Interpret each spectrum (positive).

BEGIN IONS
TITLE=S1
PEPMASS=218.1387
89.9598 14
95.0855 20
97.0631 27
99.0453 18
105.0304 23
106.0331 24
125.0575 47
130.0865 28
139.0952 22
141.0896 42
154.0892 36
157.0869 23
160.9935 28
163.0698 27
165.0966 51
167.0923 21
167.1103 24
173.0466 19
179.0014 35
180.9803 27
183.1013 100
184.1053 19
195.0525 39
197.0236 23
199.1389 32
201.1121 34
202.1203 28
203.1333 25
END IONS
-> The ion is C10H20NO4+. Much of the strong signal is not assigned to this ion. Eluted at 1.6 min.

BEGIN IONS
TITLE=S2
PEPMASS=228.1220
80.0026 9
94.1169 8
101.0735 8
105.0353 33
106.0372 9
107.0446 8
111.0780 10
119.0820 10
124.0525 10
127.1113 8 C8H15O+
132.9818 9
141.0928 10
148.9922 9
149.0604 100 C9H9O2+ loss of C2H9NO2
150.0632 11
153.0931 10
165.0865 8
167.0667 14
167.1001 9
177.0759 10
182.1186 8 C10H16NO2+ loss of CH2O2
191.1116 8
200.9690 8
205.1014 9
209.1225 8
209.1560 23
211.0974 19 C11H15O4+ loss of NH3
215.0784 9
END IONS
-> Tentatively 2-(2-Hydroxyethoxy)ethyl benzoate, O=C(OCCOCCO)c1ccccc1 (C11H14O4, [M+NH4]+). This scan alone may not settle the call. Eluted at 1.7 min.
Candidates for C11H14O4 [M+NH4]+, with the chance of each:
  2-(2-Hydroxyethoxy)ethyl benzoate, O=C(OCCOCCO)c1ccccc1 (0.67)
  other (0.33)

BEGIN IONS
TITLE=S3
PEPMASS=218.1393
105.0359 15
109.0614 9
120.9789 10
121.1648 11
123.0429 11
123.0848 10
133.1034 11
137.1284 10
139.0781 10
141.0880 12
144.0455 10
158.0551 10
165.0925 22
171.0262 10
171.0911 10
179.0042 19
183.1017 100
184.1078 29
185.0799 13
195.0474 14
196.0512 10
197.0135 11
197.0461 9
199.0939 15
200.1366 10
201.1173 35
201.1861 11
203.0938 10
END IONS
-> The ion is C10H20NO4+. Eluted at 1.8 min.

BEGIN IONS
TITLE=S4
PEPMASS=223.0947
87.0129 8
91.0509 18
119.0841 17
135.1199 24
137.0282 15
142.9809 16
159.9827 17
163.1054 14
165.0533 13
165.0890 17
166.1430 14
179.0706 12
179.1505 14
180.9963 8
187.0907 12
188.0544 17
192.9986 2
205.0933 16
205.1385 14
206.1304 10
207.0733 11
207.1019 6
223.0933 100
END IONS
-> Ion C10H16NaO4+, likely [M+Na]+ of C10H16O4; structure open. Eluted at 1.7 min.

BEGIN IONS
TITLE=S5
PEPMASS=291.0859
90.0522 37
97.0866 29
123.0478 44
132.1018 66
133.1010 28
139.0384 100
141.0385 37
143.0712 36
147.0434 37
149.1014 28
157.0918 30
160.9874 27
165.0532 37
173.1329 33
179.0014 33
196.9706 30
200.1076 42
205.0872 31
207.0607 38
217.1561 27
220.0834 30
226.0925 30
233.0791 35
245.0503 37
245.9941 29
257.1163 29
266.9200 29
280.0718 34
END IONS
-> Ion formula probably C15H15O6+. Much of the strong signal is not assigned to this ion. Eluted at 1.5 min.

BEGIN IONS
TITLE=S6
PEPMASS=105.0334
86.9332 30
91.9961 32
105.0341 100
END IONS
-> Ion formula probably C7H5O+. This scan alone may not settle the call. Eluted at 1.8 min.

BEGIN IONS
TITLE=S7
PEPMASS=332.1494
105.0331 15 C7H5O+
149.0602 100 C9H9O2+
150.0637 11
END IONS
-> Ion formula probably C18H22NO5+. This ion alone may not settle the call. Eluted at 1.4 min.

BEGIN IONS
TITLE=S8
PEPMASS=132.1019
86.0960 100 C5H12N+ loss of CH2O2
88.0228 15
113.0582 28
113.0751 7
115.0538 12
115.0766 27
119.9556 10
132.1014 97 C6H14NO2+ precursor
END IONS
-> Ion C6H14NO2+, likely [M+H]+ of C6H13NO2; structure open. This scan alone may not settle the call. Eluted at 1.4 min.
Candidates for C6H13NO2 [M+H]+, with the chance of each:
  Leucine, CC(C)CC(N)C(=O)O (0.13)
  Isoleucine, CCC(C)C(N)C(=O)O (0.03)
  other (0.84)

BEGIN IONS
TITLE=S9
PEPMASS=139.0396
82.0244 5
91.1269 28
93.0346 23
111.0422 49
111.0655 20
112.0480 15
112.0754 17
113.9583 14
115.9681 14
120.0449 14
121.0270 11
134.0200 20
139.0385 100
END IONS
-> Ion C7H7O3+, likely [M+H]+ of C7H6O3; structure open. Eluted at 1.4 min.

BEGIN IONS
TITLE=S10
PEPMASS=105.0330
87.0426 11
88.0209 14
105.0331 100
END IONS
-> Ion formula probably C7H5O+. May be an in-source fragment. Eluted at 1.3 min.

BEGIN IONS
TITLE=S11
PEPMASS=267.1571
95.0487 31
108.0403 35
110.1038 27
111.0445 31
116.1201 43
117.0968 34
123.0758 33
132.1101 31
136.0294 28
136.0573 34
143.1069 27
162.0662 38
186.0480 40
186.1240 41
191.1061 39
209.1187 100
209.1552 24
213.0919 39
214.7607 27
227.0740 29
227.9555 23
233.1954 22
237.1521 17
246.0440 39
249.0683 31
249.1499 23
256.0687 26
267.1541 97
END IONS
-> By mass alone: 143.1069 C8H15O2+. Eluted at 1.2 min.

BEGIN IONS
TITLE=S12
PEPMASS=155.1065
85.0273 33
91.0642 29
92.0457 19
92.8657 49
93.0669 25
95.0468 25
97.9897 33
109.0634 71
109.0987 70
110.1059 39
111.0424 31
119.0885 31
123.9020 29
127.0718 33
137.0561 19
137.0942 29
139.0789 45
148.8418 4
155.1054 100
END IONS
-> The ion is C9H15O2+. Eluted at 1.7 min.

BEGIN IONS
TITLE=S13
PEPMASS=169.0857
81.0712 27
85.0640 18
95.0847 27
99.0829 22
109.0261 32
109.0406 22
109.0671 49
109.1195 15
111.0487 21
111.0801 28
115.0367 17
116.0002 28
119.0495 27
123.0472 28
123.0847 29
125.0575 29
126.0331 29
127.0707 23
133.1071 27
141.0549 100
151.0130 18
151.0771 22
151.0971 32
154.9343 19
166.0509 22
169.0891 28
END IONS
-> Ion C9H13O3+, likely [M+H]+ of C9H12O3; structure open. Much of the strong signal is not assigned to this ion. Eluted at 1.8 min.

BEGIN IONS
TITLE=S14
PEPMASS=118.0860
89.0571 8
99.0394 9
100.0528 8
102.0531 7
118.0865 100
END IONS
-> The ion is C5H12NO2+. This scan alone may not settle the call. Eluted at 1.2 min.

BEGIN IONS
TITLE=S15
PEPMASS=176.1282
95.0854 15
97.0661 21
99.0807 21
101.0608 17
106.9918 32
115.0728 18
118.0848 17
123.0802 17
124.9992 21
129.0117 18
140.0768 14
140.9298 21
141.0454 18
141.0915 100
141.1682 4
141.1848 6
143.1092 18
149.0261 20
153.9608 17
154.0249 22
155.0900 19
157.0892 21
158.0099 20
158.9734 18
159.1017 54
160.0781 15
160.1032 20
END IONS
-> The ion is C8H18NO3+. Eluted at 1.6 min.

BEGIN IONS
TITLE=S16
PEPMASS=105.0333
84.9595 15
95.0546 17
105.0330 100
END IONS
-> Ion formula probably C7H5O+. This scan alone may not settle the call. Eluted at 1.3 min.

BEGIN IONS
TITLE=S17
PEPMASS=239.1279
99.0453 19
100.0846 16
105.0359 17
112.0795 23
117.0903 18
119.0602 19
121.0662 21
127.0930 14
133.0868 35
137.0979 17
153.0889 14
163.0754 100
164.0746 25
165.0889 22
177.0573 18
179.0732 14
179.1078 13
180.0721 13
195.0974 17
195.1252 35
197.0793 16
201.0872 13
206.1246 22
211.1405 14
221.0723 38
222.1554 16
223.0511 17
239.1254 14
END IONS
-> Ion formula probably C13H19O4+. Much of the strong signal is not assigned to this ion. Eluted at 1.7 min.

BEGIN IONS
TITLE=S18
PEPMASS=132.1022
79.0189 9
86.0959 70 C5H12N+ loss of CH2O2
87.0998 14
90.8747 6
95.0480 7
109.0302 7
111.0403 13
113.0624 8
113.9646 8
115.0773 9
132.1028 100 C6H14NO2+ precursor
END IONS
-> Ion C6H14NO2+, likely [M+H]+ of C6H13NO2; structure open. This scan alone may not settle the call. Eluted at 1.4 min.
Candidates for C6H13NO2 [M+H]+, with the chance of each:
  Leucine, CC(C)CC(N)C(=O)O (0.14)
  Isoleucine, CCC(C)C(N)C(=O)O (0.03)
  2-(propylamino)propanoic acid, CCCNC(C)C(=O)O (0.03)
  other (0.80)

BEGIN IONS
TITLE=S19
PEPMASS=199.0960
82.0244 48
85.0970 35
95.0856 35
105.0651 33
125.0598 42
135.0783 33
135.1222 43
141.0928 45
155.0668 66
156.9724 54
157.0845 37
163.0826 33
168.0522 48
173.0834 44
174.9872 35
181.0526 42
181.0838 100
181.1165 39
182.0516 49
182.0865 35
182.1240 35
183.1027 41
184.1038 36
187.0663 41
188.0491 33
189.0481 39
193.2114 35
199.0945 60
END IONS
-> Mass differences fit C2H2O to 157.0845. By mass alone: 105.0651 C3H9N2O2+, 95.0856 C7H11+. Eluted at 1.8 min.

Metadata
Organism: Homo sapiens
MS platform: maXis
Preparation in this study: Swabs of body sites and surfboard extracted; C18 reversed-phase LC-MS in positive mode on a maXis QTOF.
Material: skin swab: Head
Method: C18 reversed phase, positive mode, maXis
Data set: Surferbiome Ireland
Repository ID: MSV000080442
